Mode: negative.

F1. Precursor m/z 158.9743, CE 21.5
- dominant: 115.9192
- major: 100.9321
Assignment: Likely inorganic or metal-containing ion. Eluted at 1849 s.

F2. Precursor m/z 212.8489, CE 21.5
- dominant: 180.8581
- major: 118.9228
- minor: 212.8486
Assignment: Likely inorganic or metal-containing ion. The spectrum may be mixed. Eluted at 1849 s.

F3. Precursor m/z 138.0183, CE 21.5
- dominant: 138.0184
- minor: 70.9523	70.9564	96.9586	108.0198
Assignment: Likely inorganic or metal-containing ion. Eluted at 1849 s.

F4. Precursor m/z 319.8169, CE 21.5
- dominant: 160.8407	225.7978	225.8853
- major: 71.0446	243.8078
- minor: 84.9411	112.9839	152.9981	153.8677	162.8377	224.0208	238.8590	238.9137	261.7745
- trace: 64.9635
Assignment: Likely inorganic or metal-containing ion. Eluted at 1849 s.

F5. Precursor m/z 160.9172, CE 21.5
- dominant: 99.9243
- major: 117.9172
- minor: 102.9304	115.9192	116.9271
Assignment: Likely inorganic or metal-containing ion. The spectrum may be mixed. Eluted at 1849 s.

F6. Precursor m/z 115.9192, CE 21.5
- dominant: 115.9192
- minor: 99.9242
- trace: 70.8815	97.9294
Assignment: Likely inorganic or metal-containing ion. A better scan would help confirm this. Eluted at 1849 s.

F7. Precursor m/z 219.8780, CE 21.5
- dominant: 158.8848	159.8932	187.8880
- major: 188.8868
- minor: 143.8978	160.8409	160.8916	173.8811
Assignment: Likely inorganic or metal-containing ion. Eluted at 1850 s.

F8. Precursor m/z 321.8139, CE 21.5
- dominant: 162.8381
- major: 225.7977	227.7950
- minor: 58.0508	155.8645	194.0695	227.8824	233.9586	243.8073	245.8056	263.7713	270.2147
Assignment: Likely inorganic or metal-containing ion. Eluted at 1850 s.

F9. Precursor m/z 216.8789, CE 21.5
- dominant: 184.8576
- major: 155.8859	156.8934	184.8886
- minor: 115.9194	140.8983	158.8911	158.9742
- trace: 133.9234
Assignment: Likely inorganic or metal-containing ion. Eluted at 1850 s.

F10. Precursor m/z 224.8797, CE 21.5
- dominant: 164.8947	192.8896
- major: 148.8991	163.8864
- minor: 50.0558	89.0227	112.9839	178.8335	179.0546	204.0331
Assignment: Likely inorganic or metal-containing ion. Eluted at 1850 s.

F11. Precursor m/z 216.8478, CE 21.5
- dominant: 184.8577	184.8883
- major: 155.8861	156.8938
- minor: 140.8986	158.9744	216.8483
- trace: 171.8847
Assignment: Likely inorganic or metal-containing ion. The spectrum may be mixed. Eluted at 1850 s.

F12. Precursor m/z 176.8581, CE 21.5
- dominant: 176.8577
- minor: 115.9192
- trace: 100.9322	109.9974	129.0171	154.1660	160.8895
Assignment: Likely inorganic or metal-containing ion. A better scan would help confirm this. Eluted at 1850 s.

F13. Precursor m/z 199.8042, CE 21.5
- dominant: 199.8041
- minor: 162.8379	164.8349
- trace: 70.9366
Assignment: Likely inorganic or metal-containing ion. Eluted at 1851 s.

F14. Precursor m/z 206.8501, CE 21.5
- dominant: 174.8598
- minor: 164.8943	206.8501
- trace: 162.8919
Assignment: Likely inorganic or metal-containing ion. Eluted at 1851 s.

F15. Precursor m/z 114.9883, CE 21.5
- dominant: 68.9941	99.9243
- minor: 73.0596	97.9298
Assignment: Likely inorganic or metal-containing ion. A better scan would help confirm this. The spectrum may be mixed. Eluted at 1851 s.

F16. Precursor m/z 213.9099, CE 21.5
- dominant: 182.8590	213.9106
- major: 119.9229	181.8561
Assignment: Likely inorganic or metal-containing ion. The spectrum may be mixed. Eluted at 1851 s.

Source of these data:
Species: Solanum lycopersicum
Acquired on: Thermo Q Exactive Plus Orbitrap
Preparation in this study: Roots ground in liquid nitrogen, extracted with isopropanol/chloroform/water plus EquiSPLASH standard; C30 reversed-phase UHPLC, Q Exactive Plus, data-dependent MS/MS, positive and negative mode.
Treatment: hypoxia (48 h waterlogging)
Method: C30 reversed phase, negative mode
Extract: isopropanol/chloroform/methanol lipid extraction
Strain: Moneymaker
Material: roots
Project: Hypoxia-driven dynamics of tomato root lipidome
